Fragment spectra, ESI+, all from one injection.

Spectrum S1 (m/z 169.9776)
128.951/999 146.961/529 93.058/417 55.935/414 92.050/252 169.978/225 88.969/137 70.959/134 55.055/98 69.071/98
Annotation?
Reads as inorganic or metal-containing ion. Estimated probability 0.80. Retention 13.1 min.

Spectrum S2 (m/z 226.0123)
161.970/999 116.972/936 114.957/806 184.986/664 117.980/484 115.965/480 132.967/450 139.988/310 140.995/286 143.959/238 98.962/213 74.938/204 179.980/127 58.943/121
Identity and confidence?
Reads as inorganic or metal-containing ion. Estimated probability 0.80. Retention 13.1 min.

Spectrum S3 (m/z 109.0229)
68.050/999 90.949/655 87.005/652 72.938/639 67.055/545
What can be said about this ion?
Reads as inorganic or metal-containing ion. A better scan would help confirm this. Estimated probability 0.78. Retention 13.1 min.

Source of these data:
Source: Mus musculus
Instrument: Q Exactive
Preparation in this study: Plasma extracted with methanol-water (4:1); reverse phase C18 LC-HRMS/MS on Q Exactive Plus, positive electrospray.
Sample: treatment: antibiotics; strain: C57Bl/6j; extract: methanol-water (4:1); method: C18 positive, Q Exactive Plus; material: blood plasma; health: healthy
Dataset: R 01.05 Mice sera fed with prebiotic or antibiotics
